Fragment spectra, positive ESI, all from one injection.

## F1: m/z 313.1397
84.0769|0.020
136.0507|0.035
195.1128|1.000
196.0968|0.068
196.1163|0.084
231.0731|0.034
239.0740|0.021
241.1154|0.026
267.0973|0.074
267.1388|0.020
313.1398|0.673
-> Tentative formulas, best first: C14H21N2O6+ (55% of fragment height). Observed at 3.4 min.

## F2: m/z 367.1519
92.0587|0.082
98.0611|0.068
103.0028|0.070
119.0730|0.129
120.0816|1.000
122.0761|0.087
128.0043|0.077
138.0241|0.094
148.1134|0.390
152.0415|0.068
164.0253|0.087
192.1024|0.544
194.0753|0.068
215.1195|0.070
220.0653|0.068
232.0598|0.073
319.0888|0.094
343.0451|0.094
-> Fragments with one fitting formula: 148.1134 C10H14N+, 120.0816 C8H10N+, 103.0028 C3H3O4+. Often a marker: 120.0816 (phenylalanine immonium); isomers are possible. Observed at 3.4 min.

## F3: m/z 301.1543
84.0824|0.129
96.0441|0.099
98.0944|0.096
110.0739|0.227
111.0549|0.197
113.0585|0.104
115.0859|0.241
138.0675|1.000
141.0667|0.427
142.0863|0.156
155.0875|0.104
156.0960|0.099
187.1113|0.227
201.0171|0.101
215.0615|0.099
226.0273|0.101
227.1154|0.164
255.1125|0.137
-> Mass differences fit C2H6O to 255.1125. Fragments with one fitting formula: 155.0875 C12H11+, 115.0859 C5H11N2O+, 84.0824 C5H10N+. Tentative formulas, best first: C17H21N2O3+ (68% of fragment height). Observed at 3.5 min.

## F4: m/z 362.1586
83.0597|0.088 C4H7N2+
109.0400|0.182 C5H5N2O+
111.0550|0.073 C5H7N2O+
112.0402|0.079 C5H6NO2+
127.0508|0.252 C5H7N2O2+
137.0354|0.137 C6H5N2O2+
137.0727|0.059 C7H9N2O+
153.0306|0.115 C6H5N2O3+
155.0469|0.087 C6H7N2O3+
155.0835|0.244 C7H11N2O2+
156.0656|0.045 C7H10NO3+
171.0423|0.206 C6H7N2O4+
181.0631|0.217 C8H9N2O3+
183.0800|0.054
199.0739|0.404 C8H11N2O4+
201.0883|0.064 C8H13N2O4+
227.1057|1.000
228.1093|0.056
-> Tentative composition C14H24N3O8+. Observed at 3.5 min.

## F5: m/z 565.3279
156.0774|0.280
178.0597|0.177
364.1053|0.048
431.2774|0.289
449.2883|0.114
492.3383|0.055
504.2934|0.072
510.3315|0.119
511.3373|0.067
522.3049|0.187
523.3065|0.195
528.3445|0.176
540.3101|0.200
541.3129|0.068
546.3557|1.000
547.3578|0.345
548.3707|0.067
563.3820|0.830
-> Tentative composition C31H46N2NaO6+. Another ion of the same compound would help confirm this. Much of the strong signal is not assigned to this ion. Observed at 3.6 min.

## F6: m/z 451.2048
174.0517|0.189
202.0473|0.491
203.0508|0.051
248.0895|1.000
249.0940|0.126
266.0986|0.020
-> Tentative formulas, best first: C26H31N2O3S+ (96% of fragment height). Observed at 3.7 min.

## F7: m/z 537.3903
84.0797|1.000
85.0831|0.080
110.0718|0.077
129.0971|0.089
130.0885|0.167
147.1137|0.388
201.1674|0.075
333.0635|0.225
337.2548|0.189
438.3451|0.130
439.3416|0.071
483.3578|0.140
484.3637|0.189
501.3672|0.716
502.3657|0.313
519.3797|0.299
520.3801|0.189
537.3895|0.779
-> C30H53N2O6+; most likely C30H52N2O6 as [M+H]+. No structure assigned. Observed at 3.8 min.

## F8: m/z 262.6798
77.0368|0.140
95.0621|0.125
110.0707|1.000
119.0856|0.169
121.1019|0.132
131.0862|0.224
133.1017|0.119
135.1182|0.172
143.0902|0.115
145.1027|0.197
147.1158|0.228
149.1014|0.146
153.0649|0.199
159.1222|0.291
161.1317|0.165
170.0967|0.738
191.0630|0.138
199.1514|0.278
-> Not annotated. Observed at 3.9 min.

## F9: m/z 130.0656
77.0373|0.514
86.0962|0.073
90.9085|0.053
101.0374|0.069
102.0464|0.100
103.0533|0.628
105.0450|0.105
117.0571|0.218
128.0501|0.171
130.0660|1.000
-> Tentative composition C9H8N+. The call may need more than this one scan. Observed at 4.0 min.

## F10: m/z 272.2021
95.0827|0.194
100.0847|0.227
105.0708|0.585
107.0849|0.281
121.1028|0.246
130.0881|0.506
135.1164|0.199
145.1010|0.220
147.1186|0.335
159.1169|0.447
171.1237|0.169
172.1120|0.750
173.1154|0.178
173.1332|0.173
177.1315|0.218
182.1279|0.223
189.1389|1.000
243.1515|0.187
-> Tentative composition C18H26NO+. Much of the strong signal is not assigned to this ion. Observed at 4.0 min.

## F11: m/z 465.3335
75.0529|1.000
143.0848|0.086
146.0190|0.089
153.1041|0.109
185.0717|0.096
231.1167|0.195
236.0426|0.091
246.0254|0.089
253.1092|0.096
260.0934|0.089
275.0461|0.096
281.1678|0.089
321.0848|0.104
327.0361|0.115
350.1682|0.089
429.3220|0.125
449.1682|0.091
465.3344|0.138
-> Fragments with one fitting formula: 153.1041 C8H13N2O+. Observed at 4.0 min.

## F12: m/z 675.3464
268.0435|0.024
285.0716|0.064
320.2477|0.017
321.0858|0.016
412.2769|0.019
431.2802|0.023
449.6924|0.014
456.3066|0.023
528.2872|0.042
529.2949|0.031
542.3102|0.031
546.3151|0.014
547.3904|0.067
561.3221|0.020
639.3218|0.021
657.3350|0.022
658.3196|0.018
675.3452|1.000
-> Mass differences fit NH3 to 658.3196, H2O to 657.3350. Tentative formulas, best first: C34H51N4O8S+ (96% of fragment height). Observed at 4.0 min.

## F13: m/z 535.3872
86.0585|0.063
128.0822|1.000 C5H10N3O+
129.0678|0.020
129.0883|0.059
147.0775|0.027
167.0160|0.021
253.1163|0.021
280.0306|0.032
374.1397|0.026
535.3836|0.252 C29H51N4O5+ (precursor)
-> Tentative composition C29H51N4O5+. This scan alone may not settle the call. Observed at 4.0 min.

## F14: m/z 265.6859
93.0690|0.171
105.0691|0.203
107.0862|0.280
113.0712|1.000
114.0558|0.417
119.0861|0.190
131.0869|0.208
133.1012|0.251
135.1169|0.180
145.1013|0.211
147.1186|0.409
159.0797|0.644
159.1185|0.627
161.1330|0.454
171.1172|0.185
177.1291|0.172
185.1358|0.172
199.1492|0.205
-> No annotation. Observed at 4.1 min.

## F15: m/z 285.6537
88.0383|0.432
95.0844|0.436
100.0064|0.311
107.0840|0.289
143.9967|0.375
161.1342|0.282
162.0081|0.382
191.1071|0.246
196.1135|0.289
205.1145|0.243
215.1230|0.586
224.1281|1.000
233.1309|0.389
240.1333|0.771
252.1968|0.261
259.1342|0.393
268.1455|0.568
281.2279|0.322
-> No confident match or formula. Observed at 4.2 min.

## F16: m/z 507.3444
87.0548|0.140 C3H7N2O+
102.0543|0.334 C4H8NO2+
120.0658|1.000 C4H10NO3+
133.0615|0.607 C4H9N2O3+
134.0463|0.176 C4H8NO4+
147.1171|0.159 C11H15+
159.1188|0.213 C12H15+
161.1343|0.269 C12H17+
211.1510|0.154
319.2462|0.160
321.2592|0.260
337.2561|0.407
339.2718|0.435 C24H35O+
340.2745|0.131
355.2668|0.135 C24H35O2+
454.2991|0.175 C28H40NO4+ (loss of 2 H2O + NH3)
456.3112|0.164
474.3242|0.146
-> C28H47N2O6+; most likely C28H46N2O6 as [M+H]+. No structure assigned. Class: Steroids and steroid derivatives. Observed at 4.3 min.

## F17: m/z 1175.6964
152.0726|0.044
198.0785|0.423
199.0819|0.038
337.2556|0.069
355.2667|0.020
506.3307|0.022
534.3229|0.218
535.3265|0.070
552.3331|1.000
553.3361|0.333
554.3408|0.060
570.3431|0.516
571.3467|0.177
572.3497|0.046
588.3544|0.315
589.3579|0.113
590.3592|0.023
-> The ion is C66H99N2O16+. Much of the strong signal is not assigned to this ion. Observed at 4.5 min.

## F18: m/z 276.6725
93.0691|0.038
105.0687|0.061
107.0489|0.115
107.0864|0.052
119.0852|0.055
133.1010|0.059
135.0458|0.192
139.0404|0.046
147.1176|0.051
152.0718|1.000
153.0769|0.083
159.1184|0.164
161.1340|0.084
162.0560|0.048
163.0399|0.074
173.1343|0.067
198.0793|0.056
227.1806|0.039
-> Unassigned. Observed at 4.5 min.

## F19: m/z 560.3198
84.0445|0.019 C4H6NO+
95.0862|0.016 C7H11+
157.0993|0.041
158.0833|0.057
170.0440|0.147 C5H9NNaO4+
172.1085|0.015
173.0941|0.015 C10H14NaO+
175.1112|0.024 C10H16NaO+
184.1084|0.019
337.2522|0.019
413.2699|0.031
430.2947|0.018
431.2816|0.022
524.2933|0.027
525.2924|0.031
528.2892|0.016
536.2899|0.022
560.3217|1.000 C29H47NNaO8+ (precursor)
-> Tentative composition C29H47NNaO8+. Class: Steroids and steroid derivatives. Observed at 4.7 min.

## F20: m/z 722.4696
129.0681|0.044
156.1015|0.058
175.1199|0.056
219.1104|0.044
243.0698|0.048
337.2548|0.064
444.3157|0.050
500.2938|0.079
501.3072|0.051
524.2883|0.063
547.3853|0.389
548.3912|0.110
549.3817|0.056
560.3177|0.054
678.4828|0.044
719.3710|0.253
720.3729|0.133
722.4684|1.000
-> Mass differences fit CO2 to 678.4828. Observed at 4.7 min.

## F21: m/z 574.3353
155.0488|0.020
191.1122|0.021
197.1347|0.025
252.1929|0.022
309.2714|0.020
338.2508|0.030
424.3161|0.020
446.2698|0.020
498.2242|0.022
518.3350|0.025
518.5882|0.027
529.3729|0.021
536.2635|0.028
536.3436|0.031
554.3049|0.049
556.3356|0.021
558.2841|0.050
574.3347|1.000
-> The ion is C30H49NNaO8+. Another ion of the same compound would help confirm this. Observed at 4.7 min.

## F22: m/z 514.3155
124.0354|0.038
147.1203|0.020
161.1367|0.017
199.1510|0.014
225.1008|0.030
254.2078|0.015
260.1876|0.027 C13H26NO4+
337.2520|0.016
338.2631|0.016
354.2802|0.017
413.2694|0.245
414.2703|0.057
431.2816|0.082
432.2834|0.040
470.3301|0.037 C27H45NNaO4+ (loss of CO2)
471.3250|0.027
496.3033|0.050 C28H43NNaO5+ (loss of H2O)
514.3140|1.000 C28H45NNaO6+ (precursor)
-> Tentative composition C28H45NNaO6+. Class: Steroids and steroid derivatives. Observed at 4.7 min.

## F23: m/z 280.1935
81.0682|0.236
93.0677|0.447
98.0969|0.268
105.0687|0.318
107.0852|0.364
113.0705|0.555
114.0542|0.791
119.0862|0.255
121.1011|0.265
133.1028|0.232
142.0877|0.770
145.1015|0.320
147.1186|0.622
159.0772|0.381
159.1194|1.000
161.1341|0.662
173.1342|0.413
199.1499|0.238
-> Fragments with one fitting formula: 173.1342 C13H17+, 161.1341 C12H17+, 147.1186 C11H15+, 142.0877 C7H12NO2+, 133.1028 C10H13+, 119.0862 C9H11+, 98.0969 C6H12N+. Observed at 4.8 min.

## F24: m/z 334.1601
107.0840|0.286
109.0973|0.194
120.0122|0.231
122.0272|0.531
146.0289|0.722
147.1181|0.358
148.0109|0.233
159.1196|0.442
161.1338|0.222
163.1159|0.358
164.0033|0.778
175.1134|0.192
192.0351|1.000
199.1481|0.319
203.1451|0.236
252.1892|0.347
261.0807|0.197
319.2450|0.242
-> Fragments with one fitting formula: 161.1338 C12H17+, 147.1181 C11H15+. Observed at 4.9 min.

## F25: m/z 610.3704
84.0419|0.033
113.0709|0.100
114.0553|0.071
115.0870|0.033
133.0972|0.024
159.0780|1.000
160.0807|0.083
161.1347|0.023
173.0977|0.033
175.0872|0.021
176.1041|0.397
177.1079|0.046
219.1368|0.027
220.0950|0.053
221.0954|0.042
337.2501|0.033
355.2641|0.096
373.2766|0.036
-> Fragments with one fitting formula: 114.0553 C5H8NO2+. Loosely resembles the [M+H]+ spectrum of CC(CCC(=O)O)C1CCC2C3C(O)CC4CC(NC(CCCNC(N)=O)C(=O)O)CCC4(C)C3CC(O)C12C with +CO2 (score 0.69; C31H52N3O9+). Observed at 4.9 min.

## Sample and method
Mass spectrometer: maXis
Study design: Synthetic mixtures of conjugated bile acids were made by coupling bile acids with amino acids and analysed by LC-MS/MS to build reference spectra. These standards support reverse metabolomics searches of public data. There are no biological groups to compare.
Sample: material: synthetic conjugated bile acid mixture (bile acids CA, CDCA, DCA, HDCA, UDCA, muricholic acids with amino acids); run type: standard; method: maXis Q-ToF LC-MS/MS
Project: Synthetic Conjugated Bile Acid Mixtures qtof
Tags: bile acids, synthesis, standards
